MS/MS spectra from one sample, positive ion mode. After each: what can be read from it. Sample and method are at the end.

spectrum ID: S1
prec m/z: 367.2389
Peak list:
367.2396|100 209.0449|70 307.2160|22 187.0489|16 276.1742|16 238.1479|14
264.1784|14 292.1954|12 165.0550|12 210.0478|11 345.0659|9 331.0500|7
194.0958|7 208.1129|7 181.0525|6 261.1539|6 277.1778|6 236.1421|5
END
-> Ion formula C23H31N2O2+; adduct and structure open. Retention 247 s.

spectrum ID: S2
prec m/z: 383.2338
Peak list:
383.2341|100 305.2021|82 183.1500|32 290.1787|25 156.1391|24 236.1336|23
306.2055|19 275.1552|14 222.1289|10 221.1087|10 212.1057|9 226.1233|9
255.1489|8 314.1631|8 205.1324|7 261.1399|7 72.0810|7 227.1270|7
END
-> C23H31N2O3+; most likely C23H30N2O3 as [M+H]+. No structure assigned. Estimated probability 0.71. Retention 195 s.
Peaks: 383.2341 C23H31N2O3+ precursor | 305.2021 C21H25N2+ | 290.1787 C20H22N2+• | 255.1489 C16H19N2O+ | 226.1233 C15H16NO+ | 222.1289 C16H16N+ | 221.1087 C15H13N2+ | 183.1500 C10H19N2O+ | 156.1391 C9H18NO+ | 72.0810 C4H10N+

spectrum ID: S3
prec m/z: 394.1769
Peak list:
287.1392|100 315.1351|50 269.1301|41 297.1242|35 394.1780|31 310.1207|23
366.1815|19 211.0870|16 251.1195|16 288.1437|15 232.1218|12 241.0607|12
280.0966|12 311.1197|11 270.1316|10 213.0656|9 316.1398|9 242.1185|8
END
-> C22H24N3O4+; most likely C22H23N3O4 as [M+H]+. No structure assigned. Estimated probability 0.75. Retention 178 s.
Chance of each structure for C22H23N3O4 [M+H]+: 0.10 6-methoxyspirotryprostatin B, COc1ccc2c(c1)N=C(O)C21C=C2C(=O)N3CCCC3C(=O)N2C1C=C(C)C | 0.09 Epoxyfumitremorgin C, COc1ccc2c3c([nH]c2c1)C(C=C(C)C)N1C(=O)C2CCCN2C(=O)C12OC32 | 0.03 COc1ccc2c(c1)C1(C=C3C(=O)N4CCCC4C(=O)N3C1C=C(C)C)C(=O)N2 | 0.78 not listed
Peaks: 394.1780 C22H24N3O4+ precursor | 366.1815 C21H24N3O3+ | 315.1351 C17H19N2O4+ | 311.1197 C21H15N2O+ | 310.1207 C17H16N3O3+ | 297.1242 C17H17N2O3+ | 287.1392 C16H19N2O3+ | 280.0966 C17H14NO3+ | 269.1301 C16H17N2O2+ | 251.1195 C16H15N2O+ | 242.1185 C15H16NO2+ | 241.0607 C13H9N2O3+ | 232.1218 C13H16N2O2+• | 213.0656 C12H9N2O2+ | 211.0870 C13H11N2O+

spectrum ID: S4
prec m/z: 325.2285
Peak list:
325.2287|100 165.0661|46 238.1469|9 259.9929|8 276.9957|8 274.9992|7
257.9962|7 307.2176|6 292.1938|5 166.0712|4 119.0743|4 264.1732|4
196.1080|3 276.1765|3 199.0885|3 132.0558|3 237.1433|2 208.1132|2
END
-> Losses from the precursor: H2O to 307.2176. No confident formula. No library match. Retention 186 s.

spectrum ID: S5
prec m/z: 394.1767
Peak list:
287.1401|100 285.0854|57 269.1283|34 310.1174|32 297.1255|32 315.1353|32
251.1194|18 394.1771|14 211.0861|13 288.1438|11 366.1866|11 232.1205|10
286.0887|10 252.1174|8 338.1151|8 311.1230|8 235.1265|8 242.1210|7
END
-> C22H24N3O4+; most likely C22H23N3O4 as [M+H]+. No structure assigned. Estimated probability 0.73. Retention 180 s.
Chance of each structure for C22H23N3O4 [M+H]+: 0.10 6-methoxyspirotryprostatin B, COc1ccc2c(c1)N=C(O)C21C=C2C(=O)N3CCCC3C(=O)N2C1C=C(C)C | 0.09 Epoxyfumitremorgin C, COc1ccc2c3c([nH]c2c1)C(C=C(C)C)N1C(=O)C2CCCN2C(=O)C12OC32 | 0.03 COc1ccc2c(c1)C1(C=C3C(=O)N4CCCC4C(=O)N3C1C=C(C)C)C(=O)N2 | 0.78 not listed
Peaks: 394.1771 C22H24N3O4+ precursor | 338.1151 C18H16N3O4+ | 315.1353 C17H19N2O4+ | 297.1255 C17H17N2O3+ | 287.1401 C16H19N2O3+ | 269.1283 C16H17N2O2+ | 251.1194 C16H15N2O+ | 232.1205 C13H16N2O2+•

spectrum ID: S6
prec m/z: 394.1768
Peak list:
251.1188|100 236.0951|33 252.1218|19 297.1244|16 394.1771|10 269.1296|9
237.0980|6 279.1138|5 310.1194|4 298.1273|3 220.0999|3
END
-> [M+H]+ of C22H23N3O4; best candidate, uncertain: Fumindoline B, COc1ccc2c(c1)[nH]c1c(C=C(C)C)nc(C(=O)N3CCCC3C(=O)O)cc12. Class: Harmala alkaloids. Estimated probability 0.64. Retention 204 s.
Chance of each structure for C22H23N3O4 [M+H]+: 0.64 Fumindoline B, COc1ccc2c(c1)[nH]c1c(C=C(C)C)nc(C(=O)N3CCCC3C(=O)O)cc12 | 0.36 not listed
Peaks: 394.1771 C22H24N3O4+ precursor | 297.1244 C17H17N2O3+ | 279.1138 C17H15N2O2+ | 269.1296 C16H17N2O2+ | 251.1188 C16H15N2O+ | 236.0951 C15H12N2O+•

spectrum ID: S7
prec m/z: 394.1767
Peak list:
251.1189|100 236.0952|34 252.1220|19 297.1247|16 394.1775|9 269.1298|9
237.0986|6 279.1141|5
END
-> [M+H]+ of C22H23N3O4; best candidate, uncertain: Fumindoline B, COc1ccc2c(c1)[nH]c1c(C=C(C)C)nc(C(=O)N3CCCC3C(=O)O)cc12. Class: Harmala alkaloids. Estimated probability 0.64. Retention 205 s.
Chance of each structure for C22H23N3O4 [M+H]+: 0.64 Fumindoline B, COc1ccc2c(c1)[nH]c1c(C=C(C)C)nc(C(=O)N3CCCC3C(=O)O)cc12 | 0.36 not listed
Peaks: 394.1775 C22H24N3O4+ precursor | 297.1247 C17H17N2O3+ | 279.1141 C17H15N2O2+ | 269.1298 C16H17N2O2+ | 251.1189 C16H15N2O+ | 236.0952 C15H12N2O+•

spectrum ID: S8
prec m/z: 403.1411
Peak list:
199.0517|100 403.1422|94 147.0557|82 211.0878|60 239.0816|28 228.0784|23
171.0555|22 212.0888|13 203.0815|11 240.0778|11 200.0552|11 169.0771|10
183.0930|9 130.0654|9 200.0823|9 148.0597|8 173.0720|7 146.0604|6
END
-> C22H19N4O4+; most likely C22H18N4O4 as [M+H]+. No structure assigned. Estimated probability 0.90. Retention 217 s.
Chance of each structure for C22H18N4O4 [M+H]+: 0.40 chaetominine, CC1C(=O)N2c3ccccc3C3(O)CC(n4cnc5ccccc5c4=O)C(=O)N1C23 | 0.12 Tryptoquivaline F, CC1NC2N(C1=O)c1ccccc1C21CC(n2cnc3ccccc3c2=O)C(=O)O1 | 0.48 not listed
Peaks: 403.1422 C22H19N4O4+ precursor | 240.0778 C13H10N3O2+ | 239.0816 C14H11N2O2+ | 228.0784 C12H10N3O2+ | 211.0878 C13H11N2O+ | 203.0815 C11H11N2O2+ | 200.0823 C11H10N3O+ | 199.0517 C11H7N2O2+ | 183.0930 C12H11N2+ | 173.0720 C10H9N2O+ | 171.0555 C10H7N2O+ | 169.0771 C11H9N2+ | 147.0557 C8H7N2O+ | 146.0604 C9H8NO+ | 130.0654 C9H8N+

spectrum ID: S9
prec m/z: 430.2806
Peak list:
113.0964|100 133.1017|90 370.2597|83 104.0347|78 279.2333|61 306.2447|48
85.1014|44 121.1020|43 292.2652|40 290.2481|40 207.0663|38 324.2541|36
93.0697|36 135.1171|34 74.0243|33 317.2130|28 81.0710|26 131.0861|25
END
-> C22H40NO7+; most likely C22H39NO7 as [M+H]+. No structure assigned. Estimated probability 0.89. Retention 245 s.
Chance of each structure for C22H39NO7 [M+H]+: 0.11 CCCCCCC(=O)CCCCCCC=CC(OC(C)=O)C(O)C(O)C(N)C(=O)O (in silico) | 0.04 CCCCCCC(=O)CCCCCCC=CC(O)C(OC(C)=O)C(O)C(N)C(=O)O (in silico) | 0.85 not listed
Peaks: 370.2597 C20H36NO5+ | 324.2541 C19H34NO3+ | 317.2130 C20H29O3+ | 306.2447 C19H32NO2+ | 292.2652 C19H34NO+ | 290.2481 C19H32NO+ | 279.2333 C18H31O2+ | 207.0663 C11H11O4+ | 135.1171 C10H15+ | 133.1017 C10H13+ | 131.0861 C10H11+ | 121.1020 C9H13+ | 113.0964 C7H13O+ | 104.0347 C3H6NO3+ | 93.0697 C7H9+ | 85.1014 C6H13+ | 81.0710 C6H9+ | 74.0243 C2H4NO2+

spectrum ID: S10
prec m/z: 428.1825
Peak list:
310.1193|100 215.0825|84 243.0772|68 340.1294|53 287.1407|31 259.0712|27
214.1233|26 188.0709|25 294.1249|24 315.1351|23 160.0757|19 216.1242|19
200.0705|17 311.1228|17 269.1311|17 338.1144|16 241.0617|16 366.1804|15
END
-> C22H26N3O6+; most likely C22H25N3O6 as [M+H]+. No structure assigned. Estimated probability 0.76. Retention 180 s.
Peaks: 340.1294 C18H18N3O4+ | 338.1144 C18H16N3O4+ | 315.1351 C17H19N2O4+ | 310.1193 C17H16N3O3+ | 294.1249 C17H16N3O2+ | 287.1407 C16H19N2O3+ | 259.0712 C13H11N2O4+ | 243.0772 C13H11N2O3+ | 241.0617 C13H9N2O3+ | 216.1242 C10H18NO4+ | 215.0825 C12H11N2O2+ | 214.1233 C14H16NO+ | 200.0705 C12H10NO2+ | 188.0709 C11H10NO2+ | 160.0757 C10H10NO+

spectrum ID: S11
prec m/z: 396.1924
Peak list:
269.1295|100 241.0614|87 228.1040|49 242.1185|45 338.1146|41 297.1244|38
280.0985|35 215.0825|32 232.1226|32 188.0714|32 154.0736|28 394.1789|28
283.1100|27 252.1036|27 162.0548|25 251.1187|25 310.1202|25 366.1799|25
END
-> Tentative composition C22H26N3O4+. Estimated probability 0.53. Retention 213 s.
Peaks: 338.1146 C18H16N3O4+ | 310.1202 C17H16N3O3+ | 297.1244 C17H17N2O3+ | 283.1100 C16H15N2O3+ | 280.0985 C17H14NO3+ | 269.1295 C16H17N2O2+ | 252.1036 C16H14NO2+ | 251.1187 C16H15N2O+ | 242.1185 C15H16NO2+ | 241.0614 C13H9N2O3+ | 215.0825 C12H11N2O2+ | 188.0714 C11H10NO2+ | 162.0548 C9H8NO2+ | 154.0736 C7H10N2O2+•

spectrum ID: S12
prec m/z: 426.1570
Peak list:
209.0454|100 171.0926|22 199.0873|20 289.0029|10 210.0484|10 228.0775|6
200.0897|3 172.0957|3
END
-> Ion formula C24H20N5O3+; adduct and structure open. This scan alone may not settle the call. Retention 226 s.

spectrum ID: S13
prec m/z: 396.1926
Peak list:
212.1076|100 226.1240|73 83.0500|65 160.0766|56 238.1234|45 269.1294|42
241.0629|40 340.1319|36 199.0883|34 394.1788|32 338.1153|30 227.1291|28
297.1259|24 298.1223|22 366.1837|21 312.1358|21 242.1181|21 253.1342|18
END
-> Tentative composition C22H26N3O4+. Estimated probability 0.55. Retention 227 s.
Chance of each structure for C22H25N3O4 [M+H]+: 0.14 COc1ccc2c(CC3N=C(O)C4CCCN4C3=O)c(C(=O)C=C(C)C)[nH]c2c1 | 0.86 not listed
Peaks: 366.1837 C21H24N3O3+ | 340.1319 C18H18N3O4+ | 338.1153 C18H16N3O4+ | 312.1358 C17H18N3O3+ | 298.1223 C21H16NO+ | 297.1259 C20H15N3+• | 269.1294 C16H17N2O2+ | 253.1342 C16H17N2O+ | 242.1181 C15H16NO2+ | 238.1234 C16H16NO+ | 226.1240 C15H16NO+ | 212.1076 C14H14NO+ | 160.0766 C10H10NO+ | 83.0500 C5H7O+

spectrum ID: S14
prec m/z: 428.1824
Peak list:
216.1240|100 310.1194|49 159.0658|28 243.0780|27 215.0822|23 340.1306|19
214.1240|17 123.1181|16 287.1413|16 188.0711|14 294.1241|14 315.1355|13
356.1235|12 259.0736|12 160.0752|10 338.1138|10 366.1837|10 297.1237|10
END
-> C22H26N3O6+; most likely C22H25N3O6 as [M+H]+. No structure assigned. Estimated probability 0.76. Retention 176 s.
Peaks: 366.1837 C21H24N3O3+ | 340.1306 C18H18N3O4+ | 338.1138 C18H16N3O4+ | 315.1355 C17H19N2O4+ | 310.1194 C17H16N3O3+ | 297.1237 C17H17N2O3+ | 294.1241 C17H16N3O2+ | 287.1413 C16H19N2O3+ | 243.0780 C13H11N2O3+ | 216.1240 C10H18NO4+ | 215.0822 C12H11N2O2+ | 214.1240 C14H16NO+ | 188.0711 C11H10NO2+ | 159.0658 C7H11O4+ | 123.1181 C9H15+

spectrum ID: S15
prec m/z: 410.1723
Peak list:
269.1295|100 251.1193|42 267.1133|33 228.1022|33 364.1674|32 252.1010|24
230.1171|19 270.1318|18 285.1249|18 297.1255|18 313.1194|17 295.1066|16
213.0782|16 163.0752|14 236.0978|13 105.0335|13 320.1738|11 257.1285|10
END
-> C22H24N3O5+; most likely C22H23N3O5 as [M+H]+. No structure assigned. Estimated probability 0.76. Retention 218 s.
Chance of each structure for C22H23N3O5 [M+H]+: 0.11 COc1ccc2c(c1)[nH]c1c(C=C(C)C)nc(C(=O)N3CC(O)CC3C(=O)O)cc12 (in silico) | 0.89 not listed
Peaks: 364.1674 C21H22N3O3+ | 313.1194 C17H17N2O4+ | 297.1255 C17H17N2O3+ | 285.1249 C16H17N2O3+ | 269.1295 C16H17N2O2+ | 267.1133 C16H15N2O2+ | 257.1285 C15H17N2O2+ | 252.1010 C13H16O5+• | 251.1193 C16H15N2O+ | 228.1022 C14H14NO2+ | 213.0782 C13H11NO2+• | 163.0752 C10H11O2+ | 105.0335 C7H5O+

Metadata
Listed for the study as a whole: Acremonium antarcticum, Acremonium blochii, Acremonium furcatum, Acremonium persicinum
Acquired on: impact HD
Preparation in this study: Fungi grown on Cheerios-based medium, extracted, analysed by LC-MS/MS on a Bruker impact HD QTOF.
Method: LC-MS/MS, Bruker impact HD
Medium: Cheerios-based medium
Data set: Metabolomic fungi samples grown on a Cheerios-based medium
